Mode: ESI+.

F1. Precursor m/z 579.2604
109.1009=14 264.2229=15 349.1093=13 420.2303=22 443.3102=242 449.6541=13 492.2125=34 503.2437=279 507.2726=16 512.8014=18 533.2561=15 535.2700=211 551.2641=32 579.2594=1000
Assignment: Losses from the precursor: CO to 551.2641, CO2 to 535.2700. tR 775 s.

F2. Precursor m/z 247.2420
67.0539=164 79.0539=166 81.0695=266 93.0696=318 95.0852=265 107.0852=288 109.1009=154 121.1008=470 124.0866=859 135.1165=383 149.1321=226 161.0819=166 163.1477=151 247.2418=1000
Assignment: Composition C18H31+; not identified further. Confidence 1.00. tR 784 s.
Possible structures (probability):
octadeca-7,9,12-trien-6-ol, CCCCCC=CCC=CC=CC(O)CCCCC as [M+H-H2O]+ (0.16)
octadeca-9,12,15-trien-8-ol, CCC=CCC=CCC=CC(O)CCCCCCC as [M+H-H2O]+ (0.08)
octadeca-3,6,9,12-tetraene, CCC=CCC=CCC=CCC=CCCCCC as [M+H]+ (0.06)
something else (0.70)
Peak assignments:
247.2418 = C18H31+ precursor
163.1477 = C12H19+ loss of C6H12
149.1321 = C11H17+ loss of C7H14
135.1165 = C10H15+ loss of C8H16
121.1008 = C9H13+ loss of C9H18
109.1009 = C8H13+ loss of C10H18
107.0852 = C8H11+ loss of C10H20
95.0852 = C7H11+ loss of C11H20
93.0696 = C7H9+ loss of C11H22
81.0695 = C6H9+ loss of C12H22
79.0539 = C6H7+ loss of C12H24
67.0539 = C5H7+ loss of C13H24

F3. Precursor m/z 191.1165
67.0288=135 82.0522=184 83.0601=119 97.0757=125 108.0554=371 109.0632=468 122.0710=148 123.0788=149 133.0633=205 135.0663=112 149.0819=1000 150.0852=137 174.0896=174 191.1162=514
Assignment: Losses from the precursor: NH3 to 174.0896. Small ions: 149.0819 C7H9N4+, 135.0663 C6H7N4+, 122.0710 C6H8N3+, 97.0757 C5H9N2+, 83.0601 C4H7N2+, 67.0288 C3H3N2+. tR 786 s.

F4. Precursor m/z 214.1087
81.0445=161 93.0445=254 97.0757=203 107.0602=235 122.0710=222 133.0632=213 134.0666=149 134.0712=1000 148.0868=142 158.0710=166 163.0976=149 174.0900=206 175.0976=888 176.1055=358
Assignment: Likely formula C11H11N5 ([M+H]+, ion C11H12N5+). This scan alone may not settle the call. Confidence 0.87. tR 821 s.
Peak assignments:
175.0976 = C9H11N4+ loss of C2HN
174.0900 = C9H10N4+•
158.0710 = C9H8N3+ loss of C2H4N2
148.0868 = C8H10N3+ loss of C3H2N2
134.0712 = C7H8N3+ loss of C4H4N2
133.0632 = C7H7N3+•
122.0710 = C6H8N3+ loss of C5H4N2
107.0602 = C6H7N2+ loss of C5H5N3
97.0757 = C5H9N2+ loss of C6H3N3
93.0445 = C5H5N2+ loss of C6H7N3
81.0445 = C4H5N2+ loss of C7H7N3

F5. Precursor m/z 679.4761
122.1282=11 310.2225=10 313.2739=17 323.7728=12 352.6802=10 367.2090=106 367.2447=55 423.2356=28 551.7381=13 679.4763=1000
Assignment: Tentative formulas, best first: C37H68NaO9+ 0.29. tR 829 s.

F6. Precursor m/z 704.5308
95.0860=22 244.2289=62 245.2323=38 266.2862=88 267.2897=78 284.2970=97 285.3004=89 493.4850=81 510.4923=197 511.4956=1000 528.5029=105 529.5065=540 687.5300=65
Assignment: [M+H]+ of C38H73NO10; a weak lead is Alpha-Galactouronosylceramide II, CCCCCCCCCCCCCCCC(O)C(COC1OC(C(=O)O)C(O)C(O)C1O)NC(=O)C(O)CCCCCCCCCCCC or something close to it. Class: Sphingolipids. Confidence 0.52. tR 835 s.
Possible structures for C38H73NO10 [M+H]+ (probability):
Alpha-Galactouronosylceramide II, CCCCCCCCCCCCCCCC(O)C(COC1OC(C(=O)O)C(O)C(O)C1O)NC(=O)C(O)CCCCCCCCCCCC (0.38)
something else (0.62)

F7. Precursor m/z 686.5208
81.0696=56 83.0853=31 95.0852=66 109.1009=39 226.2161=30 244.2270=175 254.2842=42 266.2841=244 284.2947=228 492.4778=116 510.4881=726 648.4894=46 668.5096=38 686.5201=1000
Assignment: [M+H-H2O]+ of C38H73NO10; a weak lead is Alpha-Galactouronosylceramide II, CCCCCCCCCCCCCCCC(O)C(COC1OC(C(=O)O)C(O)C(O)C1O)NC(=O)C(O)CCCCCCCCCCCC or something close to it. Class: Sphingolipids. Confidence 0.59. tR 839 s.
Possible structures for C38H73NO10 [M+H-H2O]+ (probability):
Alpha-Galactouronosylceramide II, CCCCCCCCCCCCCCCC(O)C(COC1OC(C(=O)O)C(O)C(O)C1O)NC(=O)C(O)CCCCCCCCCCCC (0.59)
something else (0.41)
Peak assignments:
686.5201 = C38H72NO9+ precursor
668.5096 = C38H70NO8+ loss of H2O
510.4881 = C32H64NO3+ loss of C6H8O6
492.4778 = C32H62NO2+ loss of C6H10O7
284.2947 = C18H38NO+
266.2841 = C18H36N+
254.2842 = C17H36N+
244.2270 = C14H30NO2+
226.2161 = C14H28NO+
109.1009 = C8H13+
95.0852 = C7H11+
83.0853 = C6H11+
81.0696 = C6H9+

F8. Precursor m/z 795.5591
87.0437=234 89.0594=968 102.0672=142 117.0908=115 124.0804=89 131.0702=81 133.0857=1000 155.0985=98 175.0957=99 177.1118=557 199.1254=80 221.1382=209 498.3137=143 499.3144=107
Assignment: Small ions: 133.0857 C6H13O3+, 131.0702 C6H11O3+, 117.0908 C6H13O2+, 89.0594 C4H9O2+, 87.0437 C4H7O2+. Possible markers: 133.0857 (polyethylene glycol unit), 89.0594 (polyethylene glycol unit). tR 840 s.

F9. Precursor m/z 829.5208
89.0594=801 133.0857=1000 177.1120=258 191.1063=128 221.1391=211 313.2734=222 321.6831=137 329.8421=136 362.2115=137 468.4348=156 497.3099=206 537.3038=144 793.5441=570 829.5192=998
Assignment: Small ions: 133.0857 C6H13O3+, 89.0594 C4H9O2+. Possible markers: 133.0857 (polyethylene glycol unit), 89.0594 (polyethylene glycol unit). tR 840 s.

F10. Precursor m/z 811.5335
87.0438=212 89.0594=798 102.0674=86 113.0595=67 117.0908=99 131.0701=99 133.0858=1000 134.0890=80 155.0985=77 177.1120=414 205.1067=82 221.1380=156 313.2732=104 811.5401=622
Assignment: Small ions: 133.0858 C6H13O3+, 131.0701 C6H11O3+, 117.0908 C6H13O2+, 113.0595 C6H9O2+, 89.0594 C4H9O2+, 87.0438 C4H7O2+. Possible markers: 133.0858 (polyethylene glycol unit), 89.0594 (polyethylene glycol unit). tR 840 s.

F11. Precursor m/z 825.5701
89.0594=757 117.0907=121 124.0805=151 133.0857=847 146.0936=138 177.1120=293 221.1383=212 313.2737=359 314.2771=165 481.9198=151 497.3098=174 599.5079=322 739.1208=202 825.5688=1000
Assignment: Small ions: 133.0857 C6H13O3+, 117.0907 C6H13O2+, 89.0594 C4H9O2+. Possible markers: 133.0857 (polyethylene glycol unit), 89.0594 (polyethylene glycol unit). tR 840 s.

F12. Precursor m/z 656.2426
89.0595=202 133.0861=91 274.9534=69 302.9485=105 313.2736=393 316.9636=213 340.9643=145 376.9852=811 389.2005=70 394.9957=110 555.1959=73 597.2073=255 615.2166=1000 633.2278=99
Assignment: Small ions: 89.0595 C4H9O2+. Possible markers: 89.0595 (polyethylene glycol unit). tR 842 s.

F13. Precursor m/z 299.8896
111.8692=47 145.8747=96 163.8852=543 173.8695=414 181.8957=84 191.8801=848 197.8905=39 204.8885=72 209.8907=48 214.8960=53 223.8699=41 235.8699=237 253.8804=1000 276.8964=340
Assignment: Likely inorganic or metal-containing ion. Confidence 0.80. tR 859 s.

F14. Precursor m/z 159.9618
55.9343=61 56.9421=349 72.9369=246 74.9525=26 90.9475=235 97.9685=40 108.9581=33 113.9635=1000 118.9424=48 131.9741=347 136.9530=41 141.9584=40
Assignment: Likely inorganic or metal-containing ion. Confidence 0.80. tR 901 s.

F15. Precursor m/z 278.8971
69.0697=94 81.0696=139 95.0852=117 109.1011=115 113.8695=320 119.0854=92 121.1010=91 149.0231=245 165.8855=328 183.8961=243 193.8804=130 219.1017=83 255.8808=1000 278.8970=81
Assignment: Likely inorganic or metal-containing ion. This scan alone may not settle the call. Confidence 0.78. tR 902 s.

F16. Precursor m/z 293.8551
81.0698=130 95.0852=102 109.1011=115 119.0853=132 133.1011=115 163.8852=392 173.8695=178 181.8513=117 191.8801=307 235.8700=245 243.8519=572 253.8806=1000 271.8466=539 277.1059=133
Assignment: Likely inorganic or metal-containing ion. Confidence 0.80. tR 925 s.

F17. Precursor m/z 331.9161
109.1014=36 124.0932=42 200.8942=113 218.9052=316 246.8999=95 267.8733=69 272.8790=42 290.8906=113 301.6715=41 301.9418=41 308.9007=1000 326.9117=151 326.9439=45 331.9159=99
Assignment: Likely inorganic or metal-containing ion. Confidence 0.80. tR 939 s.

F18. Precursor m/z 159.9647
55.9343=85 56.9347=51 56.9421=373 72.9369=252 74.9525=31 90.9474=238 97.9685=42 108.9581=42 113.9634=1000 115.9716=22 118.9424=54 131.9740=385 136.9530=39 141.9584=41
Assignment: Likely inorganic or metal-containing ion. Confidence 0.80. tR 946 s.

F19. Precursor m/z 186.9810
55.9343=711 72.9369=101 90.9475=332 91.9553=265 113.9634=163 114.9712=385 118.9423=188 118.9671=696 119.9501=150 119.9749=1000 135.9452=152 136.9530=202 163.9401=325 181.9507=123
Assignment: Likely inorganic or metal-containing ion. Confidence 0.80. tR 946 s.

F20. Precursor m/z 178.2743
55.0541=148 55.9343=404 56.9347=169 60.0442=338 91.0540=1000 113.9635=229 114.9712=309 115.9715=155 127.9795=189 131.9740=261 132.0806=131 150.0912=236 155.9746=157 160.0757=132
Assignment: Not annotated. tR 960 s.

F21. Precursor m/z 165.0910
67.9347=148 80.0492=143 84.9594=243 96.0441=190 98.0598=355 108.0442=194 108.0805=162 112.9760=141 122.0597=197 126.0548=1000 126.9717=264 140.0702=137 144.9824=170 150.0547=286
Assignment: Tentative composition C10H13O2+. Some main peaks are unassigned, so the spectrum may be mixed. tR 993 s.

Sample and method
Mass spectrometer: Orbitrap Fusion Lumos
Method: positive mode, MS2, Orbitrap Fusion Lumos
Material: algal extract
Study: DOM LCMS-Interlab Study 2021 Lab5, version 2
